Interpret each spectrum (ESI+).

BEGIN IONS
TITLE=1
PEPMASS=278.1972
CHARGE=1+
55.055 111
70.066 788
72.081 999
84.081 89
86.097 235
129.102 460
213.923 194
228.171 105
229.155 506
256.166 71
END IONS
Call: No confident formula. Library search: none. Elutes at 221 s.

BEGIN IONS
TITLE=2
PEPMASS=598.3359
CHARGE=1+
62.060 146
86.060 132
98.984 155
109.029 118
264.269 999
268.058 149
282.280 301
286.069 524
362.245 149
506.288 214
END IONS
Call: Tentative formulas, best first: C27H53NO11P+ 0.62; C32H49NNaO8+ 0.31. If right, neutral C27H52NO11P, [M+H]+. Assuming C27H53NO11P+: fragments: 506.288 C24H45NO8P+, 362.245 C18H37NO4P+, 286.069 C8H17NO8P+, 282.280 C18H36NO+, 268.058 C8H15NO7P+, 264.269 C18H34N+, 109.029 C6H5O2+, 98.984 H4O4P+, 86.060 C4H8NO+, 62.060 C2H8NO+. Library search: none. Elutes at 635 s.

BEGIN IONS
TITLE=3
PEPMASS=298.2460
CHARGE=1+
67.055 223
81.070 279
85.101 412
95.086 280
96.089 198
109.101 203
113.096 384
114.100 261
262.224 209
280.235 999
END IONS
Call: The ion is C18H33O3+. The selected precursor is its M+1 isotope peak. Estimated probability 0.98. Elutes at 623 s.

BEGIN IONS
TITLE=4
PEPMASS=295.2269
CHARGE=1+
57.070 328 C4H9+
67.055 479 C5H7+
81.070 318 C6H9+
83.086 317 C6H11+
85.029 877 C4H5O2+
101.023 350 C4H5O3+
109.101 316 C8H13+
125.096 362 C8H13O+
221.117 999
277.216 782 C18H29O2+ (H2O lost)
END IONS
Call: The ion is C18H31O3+. This scan alone may not settle the call. Estimated probability 0.98. Elutes at 612 s.

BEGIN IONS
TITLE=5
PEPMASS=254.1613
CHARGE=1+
130.963 79
170.914 55
188.925 68
189.976 182
194.129 93 C10H16N3O+ (CH4N2O lost)
195.113 761 C10H15N2O2+ (CH5N3 lost)
212.924 60
230.935 50
237.135 57 C11H17N4O2+ (NH3 lost)
254.161 999 C11H20N5O2+ precursor
END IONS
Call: Tentatively Verpacamide A, NC(N)=NCCCC1NC(=O)C2CCCN2C1=O or a related isomer (C11H19N5O2, [M+H]+). Likely class: Carboxylic acids and derivatives. Estimated probability 0.69. Elutes at 55 s.
Ranked candidates for C11H19N5O2 [M+H]+: Verpacamide A, NC(N)=NCCCC1NC(=O)C2CCCN2C1=O: 69%; other: 31%

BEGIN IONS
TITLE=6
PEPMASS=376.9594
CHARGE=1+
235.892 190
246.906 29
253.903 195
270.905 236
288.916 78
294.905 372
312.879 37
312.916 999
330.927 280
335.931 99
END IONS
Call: Likely inorganic or metal-containing ion. Estimated probability 0.80. Elutes at 845 s.

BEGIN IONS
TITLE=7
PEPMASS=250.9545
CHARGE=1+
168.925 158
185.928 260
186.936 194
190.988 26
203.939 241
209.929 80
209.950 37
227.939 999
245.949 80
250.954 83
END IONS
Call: Likely inorganic or metal-containing ion. Estimated probability 0.80. Elutes at 901 s.

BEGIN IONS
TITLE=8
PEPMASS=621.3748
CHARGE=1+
67.055 130 C5H7+
81.034 303 C5H5O+
81.070 124 C6H9+
95.086 143 C7H11+
175.087 112 C10H11N2O+
191.081 999 C10H11N2O2+
261.220 99 C18H29O+
307.128 280
325.139 287 C15H21N2O6+
603.362 126
END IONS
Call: Ion C33H53N2O9+, likely [M+H]+ of C33H52N2O9; structure open. Estimated probability 0.81. Elutes at 620 s.

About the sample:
Organism: Blautia obeum
Instrument: Q Exactive
Study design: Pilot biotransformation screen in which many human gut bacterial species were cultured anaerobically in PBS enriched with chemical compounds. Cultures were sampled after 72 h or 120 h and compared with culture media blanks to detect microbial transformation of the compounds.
Run details: method: reverse phase C18, positive mode, Q Exactive; medium: PBS 1x enriched with chemical compounds; material: bacterial culture; setting: anaerobic; time: 72 h; extract: methanol-water 1:1
Dataset: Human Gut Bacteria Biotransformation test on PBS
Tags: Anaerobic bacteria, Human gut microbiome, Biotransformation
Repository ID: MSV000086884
